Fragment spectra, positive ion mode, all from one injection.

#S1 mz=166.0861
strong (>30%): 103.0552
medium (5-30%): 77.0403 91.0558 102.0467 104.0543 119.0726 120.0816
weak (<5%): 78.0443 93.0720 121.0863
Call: Tentatively Phenylalanine, NC(Cc1ccccc1)C(=O)O or a related isomer (C9H11NO2, [M+H]+). A better scan would help confirm this. Estimated probability 0.50. RT = 1.0 min.
Fragment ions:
103.0552 C8H7+ (CH5NO2 lost)
120.0816 C8H10N+ (CH2O2 lost)
Candidates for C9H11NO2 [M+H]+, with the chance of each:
29% Phenylalanine, NC(Cc1ccccc1)C(=O)O
71% something else

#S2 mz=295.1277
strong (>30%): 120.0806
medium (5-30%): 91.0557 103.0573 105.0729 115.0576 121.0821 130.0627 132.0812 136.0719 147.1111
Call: Likely formula C14H18N2O5 ([M+H]+, ion C14H19N2O5+). Estimated probability 0.87. RT = 1.3 min.
Fragment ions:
120.0806 C8H10N+ (C6H9NO5 lost)
132.0812 C9H10N+ (C5H9NO5 lost)

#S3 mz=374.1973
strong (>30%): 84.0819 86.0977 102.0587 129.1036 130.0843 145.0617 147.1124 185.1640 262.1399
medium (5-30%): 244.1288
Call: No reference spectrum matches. No formula scored well. Fragments with one fitting formula: 147.1124 C6H15N2O2+, 84.0819 C5H10N+. RT = 2.1 min

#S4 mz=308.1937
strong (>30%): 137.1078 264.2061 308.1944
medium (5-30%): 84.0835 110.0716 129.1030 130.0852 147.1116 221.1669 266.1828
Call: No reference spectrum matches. No formula scored well. Losses from the precursor: CO2 to 264.2061. Fragments with one fitting formula: 137.1078 C8H13N2+, 129.1030 C6H13N2O+. RT = 2.5 min

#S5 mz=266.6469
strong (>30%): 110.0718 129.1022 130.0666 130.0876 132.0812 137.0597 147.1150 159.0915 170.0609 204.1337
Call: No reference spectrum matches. No formula scored well. RT = 2.5 min

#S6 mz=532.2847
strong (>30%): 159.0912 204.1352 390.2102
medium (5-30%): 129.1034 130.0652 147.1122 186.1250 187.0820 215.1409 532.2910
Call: Tentatively CC(N)C(=O)NC(C)C(=O)NC(Cc1c[nH]c2ccccc12)C(=O)NCC(=O)NC(CCCCN)C(=O)O or a related isomer (C25H37N7O6, [M+H]+). Likely class: Polypeptides. Estimated probability 0.66. RT = 2.5 min.
Fragment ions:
129.1034 C6H13N2O+
130.0652 C9H8N+
147.1122 C6H15N2O2+
159.0912 C10H11N2+
187.0820 C6H11N4O3+
204.1352 C8H18N3O3+
215.1409 C13H17N3+•
390.2102 C14H28N7O6+ (C11H10 lost)
532.2910 precursor
Candidates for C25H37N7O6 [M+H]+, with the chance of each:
66% CC(N)C(=O)NC(C)C(=O)NC(Cc1c[nH]c2ccccc12)C(=O)NCC(=O)NC(CCCCN)C(=O)O
34% something else

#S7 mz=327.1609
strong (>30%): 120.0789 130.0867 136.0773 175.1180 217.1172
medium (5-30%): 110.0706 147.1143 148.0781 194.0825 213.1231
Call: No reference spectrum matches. No formula scored well. RT = 2.5 min

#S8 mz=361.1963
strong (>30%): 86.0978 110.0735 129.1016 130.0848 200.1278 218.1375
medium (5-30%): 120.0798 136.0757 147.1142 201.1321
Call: Ion formula probably C16H29N2O7+. A better scan would help confirm this. Estimated probability 0.89. RT = 2.7 min.
Fragment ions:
129.1016 C6H13N2O+
136.0757 C8H10NO+
200.1278 C10H18NO3+ (C6H11NO4 lost)

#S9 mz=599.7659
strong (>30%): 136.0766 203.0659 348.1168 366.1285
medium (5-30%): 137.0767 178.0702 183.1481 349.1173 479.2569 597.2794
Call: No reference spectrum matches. No formula scored well. Fragments with one fitting formula: 136.0766 C8H10NO+. RT = 2.7 min

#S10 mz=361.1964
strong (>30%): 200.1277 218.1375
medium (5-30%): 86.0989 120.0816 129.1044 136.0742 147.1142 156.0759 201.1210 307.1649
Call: Ion formula probably C16H29N2O7+. A better scan would help confirm this. RT = 2.8 min

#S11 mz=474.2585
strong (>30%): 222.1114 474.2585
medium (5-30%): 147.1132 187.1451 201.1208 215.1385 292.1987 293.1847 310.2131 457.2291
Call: Likely formula C25H35N3O6 ([M+H]+, ion C25H36N3O6+). Estimated probability 0.72. RT = 3.1 min.
Fragment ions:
147.1132 C6H15N2O2+
187.1451 C9H19N2O2+
215.1385 C10H19N2O3+
222.1114 C12H16NO3+
293.1847 C16H25N2O3+ (C9H11NO3 lost)
310.2131 C16H28N3O3+ (C9H8O3 lost)
474.2585 precursor

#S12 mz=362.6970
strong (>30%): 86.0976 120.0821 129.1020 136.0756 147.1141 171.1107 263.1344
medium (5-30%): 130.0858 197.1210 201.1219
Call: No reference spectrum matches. No formula scored well. Fragments with one fitting formula: 86.0976 C5H12N+. RT = 3.1 min

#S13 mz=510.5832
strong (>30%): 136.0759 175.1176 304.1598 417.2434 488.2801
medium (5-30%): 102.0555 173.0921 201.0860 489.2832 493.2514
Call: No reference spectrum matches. No formula scored well. Fragments with one fitting formula: 173.0921 C7H13N2O3+, 102.0555 C4H8NO2+. RT = 3.1 min

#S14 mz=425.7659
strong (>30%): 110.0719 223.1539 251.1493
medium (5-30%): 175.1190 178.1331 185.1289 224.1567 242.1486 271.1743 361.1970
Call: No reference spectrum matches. No formula scored well. RT = 3.2 min

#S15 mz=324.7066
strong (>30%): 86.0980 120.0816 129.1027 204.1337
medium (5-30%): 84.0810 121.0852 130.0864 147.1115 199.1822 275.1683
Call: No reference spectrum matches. No formula scored well. Fragments with one fitting formula: 120.0816 C8H10N+, 84.0810 C5H10N+. RT = 3.3 min

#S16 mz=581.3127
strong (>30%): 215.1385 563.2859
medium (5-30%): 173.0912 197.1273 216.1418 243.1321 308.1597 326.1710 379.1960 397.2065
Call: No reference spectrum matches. No formula scored well. RT = 3.4 min

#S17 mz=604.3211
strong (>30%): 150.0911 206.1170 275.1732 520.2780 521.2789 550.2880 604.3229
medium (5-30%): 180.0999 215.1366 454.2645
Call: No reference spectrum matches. Tentative formulas, best first: C31H46N3O9+ (96% of fragment height). RT = 3.4 min

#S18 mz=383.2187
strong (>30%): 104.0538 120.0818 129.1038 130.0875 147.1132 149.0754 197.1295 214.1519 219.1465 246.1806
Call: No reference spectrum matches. No formula scored well. Fragments with one fitting formula: 130.0875 C6H12NO2+, 120.0818 C8H10N+. RT = 3.4 min

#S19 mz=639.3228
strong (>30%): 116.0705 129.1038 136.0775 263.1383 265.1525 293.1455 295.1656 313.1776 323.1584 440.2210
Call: Ion formula probably C30H47N4O11+. A better scan would help confirm this. Estimated probability 0.69. RT = 3.4 min.
Fragment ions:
116.0705 C5H10NO2+
263.1383 C14H19N2O3+
293.1455 C10H21N4O6+
295.1656 C15H23N2O4+
313.1776 C15H25N2O5+
440.2210 C26H32O6+•
Candidates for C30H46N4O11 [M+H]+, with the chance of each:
7% CC(C)CC(NC(=O)C(NCC(=O)C(O)C(O)C(O)CO)C(C)O)C(=O)NC(Cc1ccccc1)C(=O)N1CCCC1C(=O)O (in silico)
4% CCC(C)C(NC(=O)C(NCC(=O)C(O)C(O)C(O)CO)C(C)O)C(=O)NC(Cc1ccccc1)C(=O)N1CCCC1C(=O)O (in silico)
89% something else

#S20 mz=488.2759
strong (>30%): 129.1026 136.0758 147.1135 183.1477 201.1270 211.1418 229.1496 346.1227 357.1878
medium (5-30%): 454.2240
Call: Ion formula probably C26H38N3O6+. A better scan would help confirm this. Estimated probability 0.70. RT = 3.5 min.
Fragment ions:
129.1026 C6H13N2O+
136.0758 C8H10NO+
147.1135 C6H15N2O2+
201.1270 C14H17O+
357.1878 C25H25O2+ (CH13N3O4 lost)

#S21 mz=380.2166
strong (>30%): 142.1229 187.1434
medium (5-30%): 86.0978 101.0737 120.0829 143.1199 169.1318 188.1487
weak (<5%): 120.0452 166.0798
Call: Likely formula C19H29N3O5 ([M+H]+, ion C19H30N3O5+). Likely class: Polypeptides. Estimated probability 0.89. RT = 3.5 min.
Fragment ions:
142.1229 C8H16NO+
187.1434 C9H19N2O2+ (C10H11NO3 lost)
Candidates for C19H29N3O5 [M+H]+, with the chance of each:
12% Thr-Leu-Phe, CC(C)CC(NC(=O)C(N)C(C)O)C(=O)NC(Cc1ccccc1)C(=O)O
11% Thr-Ile-Phe, CCC(C)C(NC(=O)C(N)C(C)O)C(=O)NC(Cc1ccccc1)C(=O)O
77% something else

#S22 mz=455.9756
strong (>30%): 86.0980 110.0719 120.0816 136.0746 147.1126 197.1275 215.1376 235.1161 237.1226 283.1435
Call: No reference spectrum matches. No formula scored well. Fragments with one fitting formula: 147.1126 C6H15N2O2+, 120.0816 C8H10N+. RT = 3.5 min

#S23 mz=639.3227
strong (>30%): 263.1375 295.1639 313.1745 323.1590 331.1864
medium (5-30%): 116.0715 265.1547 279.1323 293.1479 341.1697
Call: Ion formula probably C30H47N4O11+. Estimated probability 0.64. RT = 3.5 min.
Fragment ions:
116.0715 C5H10NO2+
265.1547 C14H21N2O3+
295.1639 C15H23N2O4+
313.1745 C15H25N2O5+
323.1590 C16H23N2O5+
331.1864 C15H27N2O6+
341.1697 C16H25N2O6+
Candidates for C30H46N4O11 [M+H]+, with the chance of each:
14% CC(C)CC(NC(=O)C(NCC(=O)C(O)C(O)C(O)CO)C(C)O)C(=O)NC(Cc1ccccc1)C(=O)N1CCCC1C(=O)O (in silico)
86% something else

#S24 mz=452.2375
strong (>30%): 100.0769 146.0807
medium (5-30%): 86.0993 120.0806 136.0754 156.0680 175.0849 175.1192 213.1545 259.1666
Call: Ion formula probably C22H34N3O7+. A better scan would help confirm this. Estimated probability 0.84. RT = 3.6 min.
Fragment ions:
100.0769 C5H10NO+
120.0806 C8H10N+
136.0754 C8H10NO+
146.0807 C6H12NO3+
156.0680 C10H8N2+•
259.1666 C12H23N2O4+ (C10H11NO3 lost)

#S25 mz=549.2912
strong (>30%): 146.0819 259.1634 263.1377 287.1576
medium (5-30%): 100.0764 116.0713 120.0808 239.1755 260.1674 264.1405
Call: Ion formula probably C27H41N4O8+. Estimated probability 0.63. RT = 3.7 min.
Fragment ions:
100.0764 C5H10NO+
116.0713 C5H10NO2+
120.0808 C8H10N+
146.0819 C6H12NO3+
239.1755 C13H23N2O2+
287.1576 C8H23N4O7+

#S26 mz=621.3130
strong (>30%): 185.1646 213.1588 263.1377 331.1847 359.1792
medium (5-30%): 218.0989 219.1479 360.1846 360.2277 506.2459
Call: Likely formula C30H44N4O10 ([M+H]+, ion C30H45N4O10+). A better scan would help confirm this. Estimated probability 0.81. RT = 3.9 min.
Fragment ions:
185.1646 C10H21N2O+
213.1588 C11H21N2O2+
360.2277 C20H30N3O3+

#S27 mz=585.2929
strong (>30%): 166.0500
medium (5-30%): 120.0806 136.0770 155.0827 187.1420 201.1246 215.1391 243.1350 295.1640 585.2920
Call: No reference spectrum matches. No formula scored well. Fragments with one fitting formula: 136.0770 C8H10NO+, 120.0806 C8H10N+. RT = 3.9 min

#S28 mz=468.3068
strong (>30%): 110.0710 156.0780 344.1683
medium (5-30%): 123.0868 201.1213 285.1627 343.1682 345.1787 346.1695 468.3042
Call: Ion formula probably C24H42N3O6+. A better scan would help confirm this. RT = 4.2 min

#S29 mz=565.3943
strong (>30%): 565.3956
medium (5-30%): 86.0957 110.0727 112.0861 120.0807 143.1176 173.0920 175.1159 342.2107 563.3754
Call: The ion is C30H53N4O6+. A better scan would help confirm this. Estimated probability 0.90. RT = 4.3 min.
Fragment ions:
86.0957 C5H12N+
112.0861 C5H10N3+
120.0807 C8H10N+
143.1176 C7H15N2O+
173.0920 C7H13N2O3+
565.3956 precursor

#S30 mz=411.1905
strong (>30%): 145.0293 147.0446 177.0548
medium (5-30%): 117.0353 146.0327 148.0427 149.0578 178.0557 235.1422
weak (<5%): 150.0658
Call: Likely COc1cc(C=CC(=O)NCCCCNC(=O)C=Cc2ccc(O)cc2)ccc1O (C23H26N2O5, [M+H]+). Likely class: Cinnamic acids and derivatives. Estimated probability 0.76. RT = 4.3 min.
Fragment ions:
145.0293 C9H5O2+
147.0446 C9H7O2+ coumaroyl acylium
177.0548 C10H9O3+ feruloyl acylium
Candidates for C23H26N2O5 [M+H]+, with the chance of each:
76% COc1cc(C=CC(=O)NCCCCNC(=O)C=Cc2ccc(O)cc2)ccc1O
24% something else

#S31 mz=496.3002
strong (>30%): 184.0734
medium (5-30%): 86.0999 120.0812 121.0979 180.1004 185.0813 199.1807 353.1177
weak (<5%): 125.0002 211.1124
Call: Tentatively the lipid PC 15:0 (C23H46NO8P, [M+H]+). Estimated probability 0.62. RT = 4.3 min.
Fragment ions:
120.0812 C8H10N+
125.0002 C2H6O4P+
184.0734 C5H15NO4P+
185.0813 C9H13O4+
211.1124 C15H15O+

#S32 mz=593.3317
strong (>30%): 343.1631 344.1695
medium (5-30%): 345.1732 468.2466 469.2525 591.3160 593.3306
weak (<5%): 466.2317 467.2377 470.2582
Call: Likely formula C33H44N4O6 ([M+H]+, ion C33H45N4O6+). Likely class: Tetrapyrroles and derivatives. Estimated probability 0.88. RT = 4.4 min.
Fragment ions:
343.1631 C14H23N4O6+
344.1695 C14H24N4O6+•
466.2317 C26H32N3O5+ (C7H13NO lost)
469.2525 C30H33N2O3+ (C3H12N2O3 lost)
593.3306 precursor
Candidates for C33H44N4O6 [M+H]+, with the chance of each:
12% CCC1=C(C)C(=O)NC1CC1=NC(=Cc2[nH]c(CC3NC(=O)C(CC)C3C)c(C)c2CCC(=O)O)C(CCC(=O)O)=C1C (in silico)
4% CCC=C(C)C(Cc1[nH]c(C=C2N=C(CC3NC(=O)C(C)=C3CC)C(C)=C2CCC(=O)O)c(CCC(=O)O)c1C)NC=O
84% something else

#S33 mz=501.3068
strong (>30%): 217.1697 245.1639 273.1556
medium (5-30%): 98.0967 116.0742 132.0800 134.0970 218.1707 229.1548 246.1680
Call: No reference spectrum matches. No formula scored well. Fragments with one fitting formula: 134.0970 C9H12N+, 98.0967 C6H12N+. RT = 4.4 min

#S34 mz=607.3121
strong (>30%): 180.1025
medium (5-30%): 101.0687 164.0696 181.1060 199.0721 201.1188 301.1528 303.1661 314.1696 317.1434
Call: Likely formula C33H42N4O7 ([M+H]+, ion C33H43N4O7+). Likely class: Tetrapyrroles and derivatives. A better scan would help confirm this. Estimated probability 0.82. RT = 4.6 min.
Fragment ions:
180.1025 C10H14NO2+
199.0721 C8H11N2O4+
303.1661 C12H23N4O5+
314.1696 C14H24N3O5+

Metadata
Organism or sample type: Mus musculus
Instrument: maXis 4G
Extract: methanol-water (7:3)
Treatment: glycocholic acid gavage
Material: caecum
Study: Bile acids gavage experiment
Accession: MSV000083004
